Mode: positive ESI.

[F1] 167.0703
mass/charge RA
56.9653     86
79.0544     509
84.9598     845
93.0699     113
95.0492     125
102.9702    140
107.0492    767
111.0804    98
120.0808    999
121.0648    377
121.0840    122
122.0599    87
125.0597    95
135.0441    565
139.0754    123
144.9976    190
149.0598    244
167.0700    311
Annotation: Mass differences fit H2O to 149.0598, CH4O to 135.0441, CH2O2 to 121.0648, C2H4O2 to 107.0492. Fragments with one fitting formula: 93.0699 C7H9+, 79.0544 C6H7+. Formula: undetermined. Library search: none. Observed at 0.5 min.

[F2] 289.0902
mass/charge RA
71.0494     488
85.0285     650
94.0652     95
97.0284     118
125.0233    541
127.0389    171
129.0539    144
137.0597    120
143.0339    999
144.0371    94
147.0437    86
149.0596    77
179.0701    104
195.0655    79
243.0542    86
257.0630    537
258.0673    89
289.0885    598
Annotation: Mass differences fit C6H10O4 to 143.0339, C6H10O5 to 127.0389. Ranked ion formulas (unconfirmed): C12H17O8+, score 0.70. If right, neutral C12H16O8, [M+H]+. If C12H17O8+: peaks explained: 195.0655 C10H11O4+, 179.0701 C10H11O3+, 149.0596 C9H9O2+, 147.0437 C9H7O2+, 143.0339 C6H7O4+, 137.0597 C8H9O2+, 129.0539 C6H9O3+, 127.0389 C6H7O3+, 125.0233 C6H5O3+, 97.0284 C5H5O2+, 85.0285 C4H5O2+, 71.0494 C4H7O+. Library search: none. Observed at 0.6 min.

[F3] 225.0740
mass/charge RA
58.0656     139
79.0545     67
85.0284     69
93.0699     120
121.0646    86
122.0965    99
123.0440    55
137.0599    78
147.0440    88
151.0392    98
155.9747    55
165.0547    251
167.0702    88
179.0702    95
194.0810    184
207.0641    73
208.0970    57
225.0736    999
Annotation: Mass differences fit H2O to 207.0641. Fragments with one fitting formula: 93.0699 C7H9+, 85.0284 C4H5O2+, 79.0545 C6H7+, 58.0656 C3H8N+. Formula: undetermined. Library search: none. Observed at 0.6 min.

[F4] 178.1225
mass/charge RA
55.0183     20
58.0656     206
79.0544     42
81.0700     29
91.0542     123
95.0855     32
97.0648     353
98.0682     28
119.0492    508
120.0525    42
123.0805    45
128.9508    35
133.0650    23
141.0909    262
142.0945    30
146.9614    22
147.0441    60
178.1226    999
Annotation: Tentatively trimethyl(phenacyl)azanium, C[N+](C)(C)CC(=O)c1ccccc1 (C11H16NO, [M]+). Confidence 0.68. Observed at 0.7 min.
Peaks:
  178.1226 C11H16NO+ (precursor)
  133.0650 C9H9O+ (loss of C2H7N)
  123.0805 C8H11O+ (loss of C3H5N)
  119.0492 C8H7O+ (loss of C3H9N)
  97.0648 C6H9O+ (loss of C5H7N)
  95.0855 C7H11+ (loss of C4H5NO)
  91.0542 C7H7+ (loss of C4H9NO)
  81.0700 C6H9+ (loss of C5H7NO)
  79.0544 C6H7+ (loss of C5H9NO)
  58.0656 C3H8N+
Possible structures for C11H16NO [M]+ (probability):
  0.68 trimethyl(phenacyl)azanium, C[N+](C)(C)CC(=O)c1ccccc1
  0.32 other

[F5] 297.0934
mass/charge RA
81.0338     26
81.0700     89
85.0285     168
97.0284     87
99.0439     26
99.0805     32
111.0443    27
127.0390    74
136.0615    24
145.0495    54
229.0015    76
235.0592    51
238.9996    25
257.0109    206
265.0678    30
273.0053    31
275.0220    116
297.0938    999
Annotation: Ion formula probably C12H18NaO7+. This ion alone may not settle the call. Confidence 0.78. Observed at 0.7 min.
Peaks:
  297.0938 C12H18NaO7+ (precursor)
  265.0678 C11H14NaO6+ (loss of CH4O)
  145.0495 C6H9O4+
  127.0390 C6H7O3+
  111.0443 C6H7O2+
  99.0805 C6H11O+
  99.0439 C5H7O2+
  97.0284 C5H5O2+
  85.0285 C4H5O2+
  81.0700 C6H9+
  81.0338 C5H5O+

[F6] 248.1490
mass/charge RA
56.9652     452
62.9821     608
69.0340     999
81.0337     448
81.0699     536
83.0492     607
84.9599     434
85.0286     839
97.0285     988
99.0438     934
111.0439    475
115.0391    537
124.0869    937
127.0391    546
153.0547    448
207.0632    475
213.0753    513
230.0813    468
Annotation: Ion formula probably C11H22NO5+. Confidence 0.64. Observed at 0.7 min.
Peaks:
  153.0547 C8H9O3+ (loss of C3H13NO2)
  127.0391 C6H7O3+
  115.0391 C5H7O3+
  111.0439 C6H7O2+
  99.0438 C5H7O2+
  97.0285 C5H5O2+
  85.0286 C4H5O2+
  83.0492 C5H7O+
  81.0699 C6H9+
  81.0337 C5H5O+
  69.0340 C4H5O+

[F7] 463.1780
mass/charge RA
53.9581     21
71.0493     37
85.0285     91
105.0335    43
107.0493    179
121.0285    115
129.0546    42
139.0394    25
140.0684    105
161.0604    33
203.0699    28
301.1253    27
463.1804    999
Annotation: Mass differences fit C6H10O5 to 301.1253. Fragments with one fitting formula: 139.0394 C7H7O3+, 85.0285 C4H5O2+, 71.0493 C4H7O+. Formula: undetermined. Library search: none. Observed at 0.7 min.

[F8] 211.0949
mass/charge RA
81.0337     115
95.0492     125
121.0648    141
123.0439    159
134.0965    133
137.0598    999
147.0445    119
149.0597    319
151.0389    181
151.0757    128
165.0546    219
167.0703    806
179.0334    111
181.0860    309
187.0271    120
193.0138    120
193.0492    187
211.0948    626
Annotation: Fragments with one fitting formula: 134.0965 C9H12N+, 81.0337 C5H5O+. Formula: undetermined. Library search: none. Observed at 0.7 min.

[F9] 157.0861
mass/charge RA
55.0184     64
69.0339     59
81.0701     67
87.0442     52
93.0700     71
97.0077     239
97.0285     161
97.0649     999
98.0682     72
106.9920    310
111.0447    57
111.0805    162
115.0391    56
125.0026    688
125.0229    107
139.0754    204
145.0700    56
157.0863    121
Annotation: C8H13O3+; most likely C8H12O3 as [M+H]+. No structure assigned. A better scan would help confirm this. Confidence 0.81. Observed at 0.8 min.
Peaks:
  157.0863 C8H13O3+ (precursor)
  139.0754 C8H11O2+ (loss of H2O)
  115.0391 C5H7O3+ (loss of C3H6)
  111.0805 C7H11O+ (loss of CH2O2)
  111.0447 C6H7O2+ (loss of C2H6O)
  97.0649 C6H9O+ (loss of C2H4O2)
  97.0285 C5H5O2+ (loss of C3H8O)
  93.0700 C7H9+ (loss of CH2O2 + H2O)
  87.0442 C4H7O2+ (loss of C4H6O)
  81.0701 C6H9+ (loss of C2H4O3)
  69.0339 C4H5O+ (loss of C4H8O2)
  55.0184 C3H3O+
Possible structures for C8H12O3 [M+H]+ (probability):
  0.12 6-(2-oxopropyl)oxan-2-one, CC(=O)CC1CCCC(=O)O1
  0.06 5-butanoyloxolan-2-one, CCCC(=O)C1CCC(=O)O1
  0.03 3-(3-oxobutyl)oxolan-2-one, CC(=O)CCC1CCOC1=O
  0.79 other

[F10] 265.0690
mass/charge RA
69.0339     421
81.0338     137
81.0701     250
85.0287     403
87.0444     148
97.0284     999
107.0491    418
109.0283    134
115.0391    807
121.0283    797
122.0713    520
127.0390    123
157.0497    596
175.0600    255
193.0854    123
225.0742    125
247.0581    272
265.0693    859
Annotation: Mass differences fit H2O to 247.0581. Ranked ion formulas (unconfirmed): C13H13O6+, score 0.80; C7H14N4O5P+, score 0.09. If C13H13O6+: assigned ions: 193.0854 C11H13O3+, 157.0497 C7H9O4+, 127.0390 C6H7O3+, 121.0283 C7H5O2+, 115.0391 C5H7O3+, 109.0283 C6H5O2+, 107.0491 C7H7O+, 97.0284 C5H5O2+, 87.0444 C4H7O2+, 85.0287 C4H5O2+, 81.0701 C6H9+, 81.0338 C5H5O+, 69.0339 C4H5O+. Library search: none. Observed at 0.8 min.

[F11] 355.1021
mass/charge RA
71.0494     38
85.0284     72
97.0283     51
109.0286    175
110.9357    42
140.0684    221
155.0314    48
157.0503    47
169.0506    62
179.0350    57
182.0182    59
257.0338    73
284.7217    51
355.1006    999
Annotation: Ion formula probably C16H19O9+. A better scan would help confirm this. Observed at 0.8 min.

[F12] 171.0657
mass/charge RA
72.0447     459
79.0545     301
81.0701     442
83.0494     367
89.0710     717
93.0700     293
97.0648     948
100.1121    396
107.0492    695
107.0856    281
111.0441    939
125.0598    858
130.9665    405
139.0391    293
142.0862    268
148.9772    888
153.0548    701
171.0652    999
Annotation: C8H11O4+; most likely C8H10O4 as [M+H]+. No structure assigned. Confidence 0.83. Observed at 0.8 min.
Peaks:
  171.0652 C8H11O4+ (precursor)
  153.0548 C8H9O3+ (loss of H2O)
  139.0391 C7H7O3+ (loss of CH4O)
  125.0598 C7H9O2+ (loss of CH2O2)
  111.0441 C6H7O2+ (loss of C2H4O2)
  107.0492 C7H7O+ (loss of CH2O2 + H2O)
  97.0648 C6H9O+ (loss of C2H2O3)
  93.0700 C7H9+ (loss of CH2O4)
  83.0494 C5H7O+ (loss of C3H4O3)
  81.0701 C6H9+ (loss of C2H2O4)
  79.0545 C6H7+ (loss of C2H4O4)

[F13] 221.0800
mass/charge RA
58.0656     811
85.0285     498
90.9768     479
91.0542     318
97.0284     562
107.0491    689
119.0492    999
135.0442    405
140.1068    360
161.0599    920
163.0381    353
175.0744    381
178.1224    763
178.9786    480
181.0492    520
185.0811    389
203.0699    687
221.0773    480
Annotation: Mass differences fit H2O to 203.0699, CH2O2 to 175.0744, C2H4O2 to 161.0599. Fragments with one fitting formula: 91.0542 C7H7+, 85.0285 C4H5O2+, 58.0656 C3H8N+. Often a marker: 91.0542 (benzyl or tropylium); isomers are possible. Formula: undetermined. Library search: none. Observed at 0.9 min.

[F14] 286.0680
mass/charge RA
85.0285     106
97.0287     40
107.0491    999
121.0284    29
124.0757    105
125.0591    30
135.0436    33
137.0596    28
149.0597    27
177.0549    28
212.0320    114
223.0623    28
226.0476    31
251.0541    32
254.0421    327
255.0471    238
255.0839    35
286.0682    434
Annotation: Ion formula probably C13H13NNaO5+. This ion alone may not settle the call. Confidence 0.55. Observed at 0.9 min.
Peaks:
  286.0682 C13H13NNaO5+ (precursor)
  254.0421 C12H9NNaO4+ (loss of CH4O)
  212.0320 C10H7NNaO3+ (loss of C3H6O2)
  124.0757 C7H10NO+
  107.0491 C7H7O+
  97.0287 C5H5O2+
  85.0285 C4H5O2+

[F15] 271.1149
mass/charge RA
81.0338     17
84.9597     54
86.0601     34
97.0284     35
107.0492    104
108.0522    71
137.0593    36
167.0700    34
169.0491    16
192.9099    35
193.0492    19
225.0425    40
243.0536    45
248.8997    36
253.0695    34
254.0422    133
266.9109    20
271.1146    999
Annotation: Reads as inorganic or metal-containing ion. A better scan would help confirm this. Confidence 0.78. Observed at 1.0 min.

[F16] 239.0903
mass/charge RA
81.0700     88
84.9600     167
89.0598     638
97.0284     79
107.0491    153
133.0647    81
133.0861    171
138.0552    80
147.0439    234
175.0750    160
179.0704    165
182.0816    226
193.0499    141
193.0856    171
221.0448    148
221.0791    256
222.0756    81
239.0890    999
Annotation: Mass differences fit H2O to 221.0791, CH2O2 to 193.0856, C2H4O2 to 179.0704, CH2O2 + H2O to 175.0750. Fragments with one fitting formula: 133.0861 C6H13O3+, 89.0598 C4H9O2+, 81.0700 C6H9+. Often a marker: 133.0861 (polyethylene glycol unit), 89.0598 (polyethylene glycol unit); isomers are possible. Formula: undetermined. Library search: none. Observed at 1.0 min.

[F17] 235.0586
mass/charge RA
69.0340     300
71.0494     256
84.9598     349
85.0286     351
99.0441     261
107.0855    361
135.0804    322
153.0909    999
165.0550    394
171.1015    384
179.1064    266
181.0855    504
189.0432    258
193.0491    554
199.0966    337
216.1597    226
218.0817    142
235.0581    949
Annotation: Mass differences fit C2H2O to 193.0491. Fragments with one fitting formula: 107.0855 C8H11+, 85.0286 C4H5O2+, 71.0494 C4H7O+, 69.0340 C4H5O+. Formula: undetermined. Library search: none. Observed at 1.0 min.

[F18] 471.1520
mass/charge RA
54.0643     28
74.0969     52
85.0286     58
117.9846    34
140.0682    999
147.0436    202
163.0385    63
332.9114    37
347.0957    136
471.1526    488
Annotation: Fragments with one fitting formula: 85.0286 C4H5O2+, 74.0969 C4H12N+. Formula: undetermined. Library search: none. Observed at 1.0 min.

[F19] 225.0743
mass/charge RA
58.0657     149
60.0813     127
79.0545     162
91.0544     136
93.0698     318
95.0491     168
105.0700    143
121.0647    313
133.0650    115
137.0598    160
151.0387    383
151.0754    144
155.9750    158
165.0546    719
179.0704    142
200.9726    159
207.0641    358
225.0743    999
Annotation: Ion formula probably C11H13O5+. This spectrum alone may not be enough to confirm it. Confidence 0.78. Observed at 1.0 min.
Peaks:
  225.0743 C11H13O5+ (precursor)
  207.0641 C11H11O4+ (loss of H2O)
  179.0704 C10H11O3+ (loss of CH2O2)
  165.0546 C9H9O3+ (loss of C2H4O2)
  151.0754 C9H11O2+ (loss of C2H2O3)
  151.0387 C8H7O3+ (loss of C3H6O2)
  137.0598 C8H9O2+ (loss of C3H4O3)
  133.0650 C9H9O+ (loss of C2H4O4)
  121.0647 C8H9O+
  105.0700 C8H9+
  95.0491 C6H7O+
  93.0698 C7H9+
  91.0544 C7H7+
  79.0545 C6H7+

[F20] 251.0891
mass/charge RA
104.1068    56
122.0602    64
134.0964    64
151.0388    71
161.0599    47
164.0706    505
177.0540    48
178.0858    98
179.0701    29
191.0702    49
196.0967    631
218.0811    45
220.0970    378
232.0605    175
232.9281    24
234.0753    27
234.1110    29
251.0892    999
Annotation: Ion formula probably C11H16NaO5+. This ion alone may not settle the call. Much of the strong signal is not assigned to this ion. Observed at 1.1 min.

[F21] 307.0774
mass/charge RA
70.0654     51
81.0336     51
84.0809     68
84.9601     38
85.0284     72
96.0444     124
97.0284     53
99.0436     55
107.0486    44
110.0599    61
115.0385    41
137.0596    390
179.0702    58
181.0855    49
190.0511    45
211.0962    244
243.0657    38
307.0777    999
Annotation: Fragments with one fitting formula: 115.0385 C5H7O3+, 85.0284 C4H5O2+, 84.0809 C5H10N+, 70.0654 C4H8N+. Often a marker: 84.0809 (lysine or pipecolate immonium); isomers are possible. Ranked ion formulas (unconfirmed): C11H19N2O4S2+, score 0.16. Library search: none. Observed at 1.1 min.

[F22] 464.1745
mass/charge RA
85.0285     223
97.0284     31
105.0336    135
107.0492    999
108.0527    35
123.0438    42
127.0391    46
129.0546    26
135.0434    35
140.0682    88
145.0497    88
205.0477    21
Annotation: Ion formula probably C19H30NO12+. Confidence 0.51. Observed at 1.1 min.
Peaks:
  145.0497 C6H9O4+
  127.0391 C6H7O3+
  123.0438 C7H7O2+
  107.0492 C7H7O+
  105.0336 C7H5O+
  85.0285 C4H5O2+

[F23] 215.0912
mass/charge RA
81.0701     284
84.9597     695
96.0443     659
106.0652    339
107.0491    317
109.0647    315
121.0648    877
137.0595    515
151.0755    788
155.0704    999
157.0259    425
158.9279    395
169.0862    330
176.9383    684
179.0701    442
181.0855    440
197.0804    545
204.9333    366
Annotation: C10H15O5+; most likely C10H14O5 as [M+H]+. No structure assigned. Confidence 0.85. Observed at 1.1 min.
Peaks:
  197.0804 C10H13O4+ (loss of H2O)
  179.0701 C10H11O3+ (loss of 2 H2O)
  169.0862 C9H13O3+ (loss of CH2O2)
  155.0704 C8H11O3+ (loss of C2H4O2)
  151.0755 C9H11O2+ (loss of CH2O2 + H2O)
  137.0595 C8H9O2+ (loss of C2H6O3)
  121.0648 C8H9O+ (loss of C2H6O4)
  109.0647 C7H9O+
  107.0491 C7H7O+
  81.0701 C6H9+

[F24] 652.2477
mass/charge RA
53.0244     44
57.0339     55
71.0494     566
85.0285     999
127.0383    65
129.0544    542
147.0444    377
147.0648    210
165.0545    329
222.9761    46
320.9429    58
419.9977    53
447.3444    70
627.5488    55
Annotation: Fragments with one fitting formula: 85.0285 C4H5O2+, 71.0494 C4H7O+, 57.0339 C3H5O+. Formula: undetermined. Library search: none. Observed at 1.1 min.

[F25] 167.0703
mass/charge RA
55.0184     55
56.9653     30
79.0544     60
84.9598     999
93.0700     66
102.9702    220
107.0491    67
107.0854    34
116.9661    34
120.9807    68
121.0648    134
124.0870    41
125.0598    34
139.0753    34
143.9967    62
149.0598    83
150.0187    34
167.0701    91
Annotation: Composition C9H11O3+; not identified further. Much of the strong signal is not assigned to this ion. Observed at 1.2 min.

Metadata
Sample origin: Mus musculus
Instrument: Q Exactive
Preparation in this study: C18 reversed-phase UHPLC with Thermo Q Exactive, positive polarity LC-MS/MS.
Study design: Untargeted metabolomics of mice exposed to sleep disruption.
Sample metadata: method: C18 reversed-phase UHPLC, positive mode, Q Exactive; strain: C57BL/6N; treatment: sleep disruption (group not specified)
Title: ONR MouseStudy
